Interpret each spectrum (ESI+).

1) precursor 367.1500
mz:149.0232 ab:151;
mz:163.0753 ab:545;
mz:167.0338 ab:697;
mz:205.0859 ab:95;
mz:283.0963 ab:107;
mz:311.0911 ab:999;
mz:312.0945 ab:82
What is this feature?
Candidate ion formulas, none certain: C15H28O8P+ 0.14. Eluted at 3087 s.

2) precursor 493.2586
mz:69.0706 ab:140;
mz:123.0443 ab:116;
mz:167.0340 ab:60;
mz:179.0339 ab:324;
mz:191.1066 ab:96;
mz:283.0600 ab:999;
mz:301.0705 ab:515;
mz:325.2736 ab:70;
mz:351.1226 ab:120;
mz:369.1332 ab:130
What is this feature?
[M+H]+ of C30H36O6; a weak lead is Arugosin G, CC(C)=CCOc1c(C)cc(O)c2c1C(O)Oc1c(CC=C(C)C)cc(CC=C(C)C)c(O)c1C2=O or something close to it. (p = 0.50). Eluted at 3089 s.
Peaks:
- m/z 69.0706 C5H9+
- m/z 123.0443 C7H7O2+
- m/z 167.0340 C8H7O4+
- m/z 179.0339 C9H7O4+
- m/z 191.1066 C12H15O2+
- m/z 283.0600 C16H11O5+
- m/z 301.0705 C16H13O6+
- m/z 351.1226 C21H19O5+
- m/z 369.1332 C21H21O6+
Ranked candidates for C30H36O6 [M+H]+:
- Arugosin G, CC(C)=CCOc1c(C)cc(O)c2c1C(O)Oc1c(CC=C(C)C)cc(CC=C(C)C)c(O)c1C2=O, p=10%
- other, p=90%

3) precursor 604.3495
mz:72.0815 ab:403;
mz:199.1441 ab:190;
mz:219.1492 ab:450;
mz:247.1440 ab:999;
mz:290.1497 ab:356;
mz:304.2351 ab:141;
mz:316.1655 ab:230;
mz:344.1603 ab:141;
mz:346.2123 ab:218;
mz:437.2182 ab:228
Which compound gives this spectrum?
[M+H]+ of C34H45N5O5; a weak lead is Nidulanin A, C=CC(C)(C)Nc1ccccc1C(=O)CC1NC(=O)C(C(C)C)NC(=O)C(C(C)C)NC(=O)C(Cc2ccccc2)NC1=O or something close to it. (p = 0.51). Eluted at 3090 s.
Peaks:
- m/z 72.0815 C4H10N+
- m/z 199.1441 C10H19N2O2+
- m/z 219.1492 C13H19N2O+
- m/z 247.1440 C14H19N2O2+
- m/z 290.1497 C15H20N3O3+
- m/z 304.2351 C13H30N5O3+
- m/z 316.1655 C17H22N3O3+
- m/z 344.1603 C18H22N3O4+
- m/z 346.2123 C19H28N3O3+
- m/z 437.2182 C24H29N4O4+
Ranked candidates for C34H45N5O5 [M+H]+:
- Nidulanin A, C=CC(C)(C)Nc1ccccc1C(=O)CC1NC(=O)C(C(C)C)NC(=O)C(C(C)C)NC(=O)C(Cc2ccccc2)NC1=O, p=39%
- C=CC(C)(C)Nc1ccccc1C(=O)CC1NC(=O)C(Cc2ccccc2)NC(=O)C(C(C)C)NC(=O)C(C(C)C)NC1=O, p=16%
- other, p=45%

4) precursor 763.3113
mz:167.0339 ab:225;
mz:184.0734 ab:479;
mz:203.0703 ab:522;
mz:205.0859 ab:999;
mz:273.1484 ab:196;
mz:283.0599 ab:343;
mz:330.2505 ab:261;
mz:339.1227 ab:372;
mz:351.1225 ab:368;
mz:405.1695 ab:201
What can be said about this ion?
No confident match or formula. Eluted at 3091 s.

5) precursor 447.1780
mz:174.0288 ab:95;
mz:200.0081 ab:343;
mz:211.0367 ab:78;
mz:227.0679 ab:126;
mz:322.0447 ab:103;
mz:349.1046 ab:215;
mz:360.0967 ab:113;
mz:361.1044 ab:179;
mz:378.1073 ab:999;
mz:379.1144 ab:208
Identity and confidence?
[M+Na]+ of C25H28O6; a weak lead is arugosin A (hydroxy-aldehyde form), CC(C)=CCOc1c(C)cc(O)c(C(=O)c2c(O)ccc(CC=C(C)C)c2O)c1C=O or something close to it. (p = 0.51). Eluted at 3095 s.
Peaks:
- m/z 200.0081 C9H5NaO4+•
- m/z 211.0367 C11H8NaO3+
- m/z 227.0679 C12H12NaO3+
- m/z 322.0447 C16H11NaO6+•
- m/z 349.1046 C19H18NaO5+ (loss of C6H10O)
- m/z 360.0967 C20H17NaO5+•
- m/z 361.1044 C20H18NaO5+ (loss of C5H10O)
- m/z 378.1073 C20H19NaO6+•
- m/z 379.1144 C20H20NaO6+ (loss of C5H8)
Ranked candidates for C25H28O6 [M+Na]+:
- arugosin A (hydroxy-aldehyde form), CC(C)=CCOc1c(C)cc(O)c(C(=O)c2c(O)ccc(CC=C(C)C)c2O)c1C=O, p=41%
- arugosin A (lactol form), CC(C)=CCOc1c(C)cc(O)c2c1C(O)Oc1ccc(CC=C(C)C)c(O)c1C2=O, p=3%
- arugosin B, CC(C)=CCOc1c(C)cc(O)c2c1C(O)Oc1c(CC=C(C)C)ccc(O)c1C2=O, p=3%
- Varioxiranol I, CC(C)=CCOc1c(C)cc(O)c2c1C(O)c1c(O)ccc(CC=C(C)C)c1OC2=O, p=3%
- other, p=50%

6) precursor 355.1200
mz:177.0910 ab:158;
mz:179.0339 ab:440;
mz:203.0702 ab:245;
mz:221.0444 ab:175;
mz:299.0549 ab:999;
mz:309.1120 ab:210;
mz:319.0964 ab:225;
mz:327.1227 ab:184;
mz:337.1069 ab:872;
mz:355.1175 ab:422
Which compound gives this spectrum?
Likely metal adduct ion. (p = 0.54). Eluted at 3097 s.

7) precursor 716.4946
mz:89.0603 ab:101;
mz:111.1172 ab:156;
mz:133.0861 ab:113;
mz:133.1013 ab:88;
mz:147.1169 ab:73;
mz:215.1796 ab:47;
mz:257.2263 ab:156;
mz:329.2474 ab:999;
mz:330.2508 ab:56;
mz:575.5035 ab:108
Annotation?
Tentative composition C38H70NO11+. (p = 0.69). Eluted at 3104 s.
Peaks:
- m/z 111.1172 C8H15+
- m/z 133.1013 C10H13+
- m/z 147.1169 C11H15+
- m/z 215.1796 C16H23+
- m/z 257.2263 C19H29+
- m/z 329.2474 C22H33O2+
- m/z 575.5035 C37H67O4+

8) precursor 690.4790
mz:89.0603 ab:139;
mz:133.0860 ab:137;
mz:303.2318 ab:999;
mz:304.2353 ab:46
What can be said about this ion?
Tentative composition C34H69NNaO11+. Another ion of the same compound would help confirm this. (p = 0.79). Eluted at 3105 s.
Peaks:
- m/z 89.0603 C4H9O2+
- m/z 133.0860 C6H13O3+

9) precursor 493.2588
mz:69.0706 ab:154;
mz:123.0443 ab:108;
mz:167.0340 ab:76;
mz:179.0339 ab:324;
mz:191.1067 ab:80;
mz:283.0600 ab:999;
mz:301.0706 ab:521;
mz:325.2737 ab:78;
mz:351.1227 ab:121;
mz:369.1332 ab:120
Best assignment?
[M+H]+ of C30H36O6; a weak lead is Arugosin G, CC(C)=CCOc1c(C)cc(O)c2c1C(O)Oc1c(CC=C(C)C)cc(CC=C(C)C)c(O)c1C2=O or something close to it. (p = 0.50). Eluted at 3106 s.
Peaks:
- m/z 69.0706 C5H9+
- m/z 123.0443 C7H7O2+
- m/z 167.0340 C8H7O4+
- m/z 179.0339 C9H7O4+
- m/z 191.1067 C12H15O2+
- m/z 283.0600 C16H11O5+
- m/z 301.0706 C16H13O6+
- m/z 351.1227 C21H19O5+
- m/z 369.1332 C21H21O6+
Ranked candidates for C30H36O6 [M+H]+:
- Arugosin G, CC(C)=CCOc1c(C)cc(O)c2c1C(O)Oc1c(CC=C(C)C)cc(CC=C(C)C)c(O)c1C2=O, p=10%
- other, p=90%

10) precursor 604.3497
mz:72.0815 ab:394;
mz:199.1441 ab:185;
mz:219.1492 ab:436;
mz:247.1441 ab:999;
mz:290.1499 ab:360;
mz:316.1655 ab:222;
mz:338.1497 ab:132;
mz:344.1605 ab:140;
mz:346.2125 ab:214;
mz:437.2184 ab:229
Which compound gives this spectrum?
[M+H]+ of C34H45N5O5; a weak lead is Nidulanin A, C=CC(C)(C)Nc1ccccc1C(=O)CC1NC(=O)C(C(C)C)NC(=O)C(C(C)C)NC(=O)C(Cc2ccccc2)NC1=O or something close to it. Likely class: Carboxylic acids and derivatives. (p = 0.51). Eluted at 3106 s.
Peaks:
- m/z 72.0815 C4H10N+
- m/z 199.1441 C10H19N2O2+
- m/z 219.1492 C13H19N2O+
- m/z 247.1441 C14H19N2O2+
- m/z 290.1499 C15H20N3O3+
- m/z 316.1655 C17H22N3O3+
- m/z 338.1497 C19H20N3O3+
- m/z 344.1605 C18H22N3O4+
- m/z 346.2125 C19H28N3O3+
- m/z 437.2184 C24H29N4O4+
Ranked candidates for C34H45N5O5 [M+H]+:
- Nidulanin A, C=CC(C)(C)Nc1ccccc1C(=O)CC1NC(=O)C(C(C)C)NC(=O)C(C(C)C)NC(=O)C(Cc2ccccc2)NC1=O, p=39%
- C=CC(C)(C)Nc1ccccc1C(=O)CC1NC(=O)C(Cc2ccccc2)NC(=O)C(C(C)C)NC(=O)C(C(C)C)NC1=O, p=16%
- other, p=45%

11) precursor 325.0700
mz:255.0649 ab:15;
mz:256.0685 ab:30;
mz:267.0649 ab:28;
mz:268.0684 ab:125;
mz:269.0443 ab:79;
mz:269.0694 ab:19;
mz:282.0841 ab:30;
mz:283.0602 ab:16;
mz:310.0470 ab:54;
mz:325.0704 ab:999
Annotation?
Mass differences fit C2H2O to 283.0602. Eluted at 3108 s.

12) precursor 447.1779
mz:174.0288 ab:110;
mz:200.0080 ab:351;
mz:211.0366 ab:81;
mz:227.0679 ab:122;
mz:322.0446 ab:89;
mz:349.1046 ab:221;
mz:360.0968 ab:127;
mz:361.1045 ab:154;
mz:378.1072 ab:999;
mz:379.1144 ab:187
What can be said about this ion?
[M+Na]+ of C25H28O6; a weak lead is arugosin A (hydroxy-aldehyde form), CC(C)=CCOc1c(C)cc(O)c(C(=O)c2c(O)ccc(CC=C(C)C)c2O)c1C=O or something close to it. (p = 0.51). Eluted at 3112 s.
Peaks:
- m/z 174.0288 C8H7NaO3+•
- m/z 200.0080 C9H5NaO4+•
- m/z 211.0366 C11H8NaO3+
- m/z 227.0679 C12H12NaO3+
- m/z 349.1046 C19H18NaO5+ (loss of C6H10O)
- m/z 360.0968 C20H17NaO5+•
- m/z 361.1045 C20H18NaO5+ (loss of C5H10O)
- m/z 378.1072 C20H19NaO6+•
- m/z 379.1144 C20H20NaO6+ (loss of C5H8)
Ranked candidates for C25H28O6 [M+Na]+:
- arugosin A (hydroxy-aldehyde form), CC(C)=CCOc1c(C)cc(O)c(C(=O)c2c(O)ccc(CC=C(C)C)c2O)c1C=O, p=41%
- arugosin A (lactol form), CC(C)=CCOc1c(C)cc(O)c2c1C(O)Oc1ccc(CC=C(C)C)c(O)c1C2=O, p=3%
- arugosin B, CC(C)=CCOc1c(C)cc(O)c2c1C(O)Oc1c(CC=C(C)C)ccc(O)c1C2=O, p=3%
- Varioxiranol I, CC(C)=CCOc1c(C)cc(O)c2c1C(O)c1c(O)ccc(CC=C(C)C)c1OC2=O, p=3%
- other, p=50%

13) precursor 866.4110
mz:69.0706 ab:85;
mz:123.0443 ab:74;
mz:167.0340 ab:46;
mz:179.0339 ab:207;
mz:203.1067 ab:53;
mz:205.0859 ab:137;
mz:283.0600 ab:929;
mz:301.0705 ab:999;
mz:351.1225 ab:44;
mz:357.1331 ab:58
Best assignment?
Tentative composition C50H60NO12+. (p = 0.51). Eluted at 3119 s.
Peaks:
- m/z 69.0706 C5H9+
- m/z 123.0443 C7H7O2+
- m/z 167.0340 C8H7O4+
- m/z 179.0339 C9H7O4+
- m/z 203.1067 C13H15O2+
- m/z 205.0859 C12H13O3+
- m/z 283.0600 C16H11O5+
- m/z 301.0705 C16H13O6+
- m/z 351.1225 C21H19O5+
- m/z 357.1331 C20H21O6+

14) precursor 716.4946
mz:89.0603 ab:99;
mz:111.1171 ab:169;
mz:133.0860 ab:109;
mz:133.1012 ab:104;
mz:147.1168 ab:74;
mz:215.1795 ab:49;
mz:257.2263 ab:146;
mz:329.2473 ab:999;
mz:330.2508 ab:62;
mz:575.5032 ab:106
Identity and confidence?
Tentative composition C38H70NO11+. (p = 0.69). Eluted at 3120 s.
Peaks:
- m/z 111.1171 C8H15+
- m/z 133.1012 C10H13+
- m/z 147.1168 C11H15+
- m/z 215.1795 C16H23+
- m/z 257.2263 C19H29+
- m/z 329.2473 C22H33O2+
- m/z 575.5032 C37H67O4+

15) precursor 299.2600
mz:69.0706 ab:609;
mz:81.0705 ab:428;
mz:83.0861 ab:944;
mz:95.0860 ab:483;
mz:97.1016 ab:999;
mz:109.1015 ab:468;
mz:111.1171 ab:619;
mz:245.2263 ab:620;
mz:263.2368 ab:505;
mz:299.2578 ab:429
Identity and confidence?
Likely formula C18H34O3 ([M+H]+, ion C18H35O3+). (p = 0.78). Eluted at 3125 s.
Peaks:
- m/z 69.0706 C5H9+
- m/z 81.0705 C6H9+
- m/z 83.0861 C6H11+
- m/z 95.0860 C7H11+
- m/z 97.1016 C7H13+
- m/z 109.1015 C8H13+
- m/z 111.1171 C8H15+
- m/z 245.2263 C18H29+ (loss of 3 H2O)
- m/z 263.2368 C18H31O+ (loss of 2 H2O)
- m/z 299.2578 C18H35O3+ (precursor)
Ranked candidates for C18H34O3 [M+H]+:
- FA 18:1+1O, CCCCCCCCC1OC1CCCCCCCC(=O)O, p=21%
- 10-Oxooctadecanoic acid, CCCCCCCCC(=O)CCCCCCCCC(=O)O, p=5%
- 12-Oxooctadecanoic acid, CCCCCCC(=O)CCCCCCCCCCC(=O)O, p=4%
- other, p=70%

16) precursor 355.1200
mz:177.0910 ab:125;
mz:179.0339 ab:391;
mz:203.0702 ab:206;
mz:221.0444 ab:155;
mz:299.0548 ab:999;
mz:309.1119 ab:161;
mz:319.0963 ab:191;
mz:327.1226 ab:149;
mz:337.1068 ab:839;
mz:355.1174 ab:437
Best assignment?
Likely metal adduct ion. (p = 0.54). Eluted at 3129 s.

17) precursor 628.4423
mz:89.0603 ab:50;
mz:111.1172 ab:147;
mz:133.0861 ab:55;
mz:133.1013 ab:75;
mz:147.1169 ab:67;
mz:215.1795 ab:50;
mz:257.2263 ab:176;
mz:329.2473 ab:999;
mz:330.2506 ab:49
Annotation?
Likely formula C34H58O9 ([M+NH4]+, ion C34H62NO9+). (p = 0.75). Eluted at 3132 s.
Peaks:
- m/z 111.1172 C8H15+
- m/z 133.1013 C10H13+
- m/z 147.1169 C11H15+
- m/z 215.1795 C16H23+
- m/z 257.2263 C19H29+
- m/z 329.2473 C22H33O2+

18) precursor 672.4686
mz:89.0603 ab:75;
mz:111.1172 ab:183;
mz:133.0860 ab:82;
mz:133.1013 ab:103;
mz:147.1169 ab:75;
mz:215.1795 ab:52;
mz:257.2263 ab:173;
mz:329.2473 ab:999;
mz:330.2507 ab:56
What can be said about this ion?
Tentative composition C36H66NO10+. (p = 0.65). Eluted at 3132 s.
Peaks:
- m/z 111.1172 C8H15+
- m/z 133.1013 C10H13+
- m/z 147.1169 C11H15+
- m/z 215.1795 C16H23+
- m/z 257.2263 C19H29+
- m/z 329.2473 C22H33O2+

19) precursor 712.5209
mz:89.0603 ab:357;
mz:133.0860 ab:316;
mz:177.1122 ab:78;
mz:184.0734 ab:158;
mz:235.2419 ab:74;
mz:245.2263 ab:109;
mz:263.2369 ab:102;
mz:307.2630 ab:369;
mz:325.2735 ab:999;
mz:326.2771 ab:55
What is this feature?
Likely formula C36H70O12 ([M+NH4]+, ion C36H74NO12+). (p = 0.76). Eluted at 3133 s.
Peaks:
- m/z 89.0603 C4H9O2+
- m/z 133.0860 C6H13O3+
- m/z 177.1122 C8H17O4+
- m/z 184.0734 C9H12O4+•
- m/z 235.2419 C17H31+
- m/z 245.2263 C18H29+
- m/z 263.2369 C18H31O+
- m/z 307.2630 C20H35O2+
- m/z 325.2735 C20H37O3+

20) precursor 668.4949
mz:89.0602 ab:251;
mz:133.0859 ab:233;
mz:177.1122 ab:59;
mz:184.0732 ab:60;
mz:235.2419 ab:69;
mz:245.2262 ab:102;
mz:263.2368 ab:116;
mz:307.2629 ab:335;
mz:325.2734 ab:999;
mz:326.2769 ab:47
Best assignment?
Likely formula C34H66O11 ([M+NH4]+, ion C34H70NO11+). (p = 0.90). Eluted at 3134 s.
Peaks:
- m/z 89.0602 C4H9O2+
- m/z 133.0859 C6H13O3+
- m/z 177.1122 C8H17O4+
- m/z 235.2419 C17H31+
- m/z 245.2262 C18H29+
- m/z 263.2368 C18H31O+
- m/z 307.2629 C20H35O2+
- m/z 325.2734 C20H37O3+

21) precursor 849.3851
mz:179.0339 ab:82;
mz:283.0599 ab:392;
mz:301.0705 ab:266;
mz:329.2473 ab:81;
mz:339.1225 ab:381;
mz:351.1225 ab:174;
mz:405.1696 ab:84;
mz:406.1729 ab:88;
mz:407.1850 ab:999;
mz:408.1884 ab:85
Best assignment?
Tentative composition C50H57O12+. (p = 0.79). Eluted at 3135 s.
Peaks:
- m/z 179.0339 C9H7O4+
- m/z 283.0599 C16H11O5+
- m/z 301.0705 C16H13O6+
- m/z 329.2473 C22H33O2+
- m/z 339.1225 C20H19O5+
- m/z 351.1225 C21H19O5+
- m/z 405.1696 C25H25O5+
- m/z 407.1850 C25H27O5+

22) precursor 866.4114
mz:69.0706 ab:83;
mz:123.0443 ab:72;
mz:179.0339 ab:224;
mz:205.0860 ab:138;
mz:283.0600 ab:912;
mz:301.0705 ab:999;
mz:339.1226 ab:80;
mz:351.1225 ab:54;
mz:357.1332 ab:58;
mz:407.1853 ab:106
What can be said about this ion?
Tentative composition C50H60NO12+. (p = 0.51). Eluted at 3136 s.
Peaks:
- m/z 69.0706 C5H9+
- m/z 123.0443 C7H7O2+
- m/z 179.0339 C9H7O4+
- m/z 205.0860 C12H13O3+
- m/z 283.0600 C16H11O5+
- m/z 301.0705 C16H13O6+
- m/z 339.1226 C20H19O5+
- m/z 351.1225 C21H19O5+
- m/z 357.1332 C20H21O6+
- m/z 407.1853 C25H27O5+

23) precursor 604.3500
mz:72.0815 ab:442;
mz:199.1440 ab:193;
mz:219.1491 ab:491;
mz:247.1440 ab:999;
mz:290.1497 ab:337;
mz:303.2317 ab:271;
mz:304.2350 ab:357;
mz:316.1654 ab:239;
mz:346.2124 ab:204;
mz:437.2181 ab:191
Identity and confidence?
[M+H]+ of C34H45N5O5; a weak lead is Nidulanin A, C=CC(C)(C)Nc1ccccc1C(=O)CC1NC(=O)C(C(C)C)NC(=O)C(C(C)C)NC(=O)C(Cc2ccccc2)NC1=O or something close to it. (p = 0.51). Eluted at 3139 s.
Peaks:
- m/z 72.0815 C4H10N+
- m/z 199.1440 C10H19N2O2+
- m/z 219.1491 C13H19N2O+
- m/z 247.1440 C14H19N2O2+
- m/z 290.1497 C15H20N3O3+
- m/z 303.2317 C20H31O2+
- m/z 304.2350 C13H30N5O3+
- m/z 316.1654 C17H22N3O3+
- m/z 346.2124 C19H28N3O3+
- m/z 437.2181 C24H29N4O4+
Ranked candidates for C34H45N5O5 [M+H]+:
- Nidulanin A, C=CC(C)(C)Nc1ccccc1C(=O)CC1NC(=O)C(C(C)C)NC(=O)C(C(C)C)NC(=O)C(Cc2ccccc2)NC1=O, p=39%
- C=CC(C)(C)Nc1ccccc1C(=O)CC1NC(=O)C(Cc2ccccc2)NC(=O)C(C(C)C)NC(=O)C(C(C)C)NC1=O, p=16%
- other, p=45%

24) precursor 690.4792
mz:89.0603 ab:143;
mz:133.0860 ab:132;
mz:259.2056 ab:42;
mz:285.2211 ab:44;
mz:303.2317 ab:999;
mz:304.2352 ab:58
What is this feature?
Tentative composition C34H69NNaO11+. Another ion of the same compound would help confirm this. (p = 0.69). Eluted at 3140 s.
Peaks:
- m/z 89.0603 C4H9O2+
- m/z 133.0860 C6H13O3+
- m/z 259.2056 C18H27O+

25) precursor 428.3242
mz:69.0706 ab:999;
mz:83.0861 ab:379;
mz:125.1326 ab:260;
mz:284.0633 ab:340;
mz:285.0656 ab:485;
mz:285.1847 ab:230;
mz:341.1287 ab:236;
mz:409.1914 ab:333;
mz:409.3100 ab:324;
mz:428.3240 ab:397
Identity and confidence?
Tentative composition C28H43O3+. The selected precursor is its M+1 isotope peak. (p = 0.72). Eluted at 3142 s.

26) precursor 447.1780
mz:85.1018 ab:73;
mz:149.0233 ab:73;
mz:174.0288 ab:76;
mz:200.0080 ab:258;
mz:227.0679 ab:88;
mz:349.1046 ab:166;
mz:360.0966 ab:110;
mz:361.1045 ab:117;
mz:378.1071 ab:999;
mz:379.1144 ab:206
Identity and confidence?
[M+Na]+ of C25H28O6; a weak lead is arugosin A (hydroxy-aldehyde form), CC(C)=CCOc1c(C)cc(O)c(C(=O)c2c(O)ccc(CC=C(C)C)c2O)c1C=O or something close to it. (p = 0.51). Eluted at 3144 s.
Peaks:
- m/z 85.1018 C6H13+
- m/z 149.0233 C8H5O3+
- m/z 200.0080 C9H5NaO4+•
- m/z 227.0679 C12H12NaO3+
- m/z 349.1046 C19H18NaO5+ (loss of C6H10O)
- m/z 360.0966 C20H17NaO5+•
- m/z 361.1045 C20H18NaO5+ (loss of C5H10O)
- m/z 378.1071 C20H19NaO6+•
- m/z 379.1144 C20H20NaO6+ (loss of C5H8)
Ranked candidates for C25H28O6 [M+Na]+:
- arugosin A (hydroxy-aldehyde form), CC(C)=CCOc1c(C)cc(O)c(C(=O)c2c(O)ccc(CC=C(C)C)c2O)c1C=O, p=41%
- arugosin A (lactol form), CC(C)=CCOc1c(C)cc(O)c2c1C(O)Oc1ccc(CC=C(C)C)c(O)c1C2=O, p=3%
- arugosin B, CC(C)=CCOc1c(C)cc(O)c2c1C(O)Oc1c(CC=C(C)C)ccc(O)c1C2=O, p=3%
- Varioxiranol I, CC(C)=CCOc1c(C)cc(O)c2c1C(O)c1c(O)ccc(CC=C(C)C)c1OC2=O, p=3%
- other, p=50%

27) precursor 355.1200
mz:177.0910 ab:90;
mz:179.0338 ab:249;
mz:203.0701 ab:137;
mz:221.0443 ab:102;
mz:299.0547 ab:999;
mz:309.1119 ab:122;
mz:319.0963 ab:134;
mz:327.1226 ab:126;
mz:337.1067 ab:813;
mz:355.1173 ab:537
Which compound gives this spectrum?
Likely metal adduct ion. (p = 0.54). Eluted at 3147 s.

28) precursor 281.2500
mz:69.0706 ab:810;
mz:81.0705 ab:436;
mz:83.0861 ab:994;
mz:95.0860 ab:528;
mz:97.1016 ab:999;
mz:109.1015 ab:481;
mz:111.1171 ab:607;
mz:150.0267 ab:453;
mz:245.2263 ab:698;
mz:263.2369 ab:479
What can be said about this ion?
Low-mass fragments fit 83.0861 C6H11+, 81.0705 C6H9+, 69.0706 C5H9+. Eluted at 3150 s.

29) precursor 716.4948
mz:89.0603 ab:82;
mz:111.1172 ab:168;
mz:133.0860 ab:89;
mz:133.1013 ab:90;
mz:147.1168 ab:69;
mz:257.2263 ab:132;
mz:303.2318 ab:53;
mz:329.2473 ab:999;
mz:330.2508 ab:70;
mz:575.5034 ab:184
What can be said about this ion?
Tentative composition C38H70NO11+. (p = 0.69). Eluted at 3154 s.
Peaks:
- m/z 111.1172 C8H15+
- m/z 133.1013 C10H13+
- m/z 147.1168 C11H15+
- m/z 257.2263 C19H29+
- m/z 303.2318 C20H31O2+
- m/z 329.2473 C22H33O2+
- m/z 575.5034 C37H67O4+

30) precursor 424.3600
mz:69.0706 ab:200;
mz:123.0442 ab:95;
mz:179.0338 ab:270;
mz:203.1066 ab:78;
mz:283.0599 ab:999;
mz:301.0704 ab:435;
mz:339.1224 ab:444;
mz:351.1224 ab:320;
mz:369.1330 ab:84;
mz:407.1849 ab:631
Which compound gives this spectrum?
Low-mass fragments fit 69.0706 C5H9+. Eluted at 3154 s.

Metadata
Source: Aspergillus nidulans
Instrument: Q Exactive
Preparation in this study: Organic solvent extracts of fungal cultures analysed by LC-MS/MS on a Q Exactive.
Strain: FGSC A4
Genotype: wild type
Extract: organic solvent extract
Dataset: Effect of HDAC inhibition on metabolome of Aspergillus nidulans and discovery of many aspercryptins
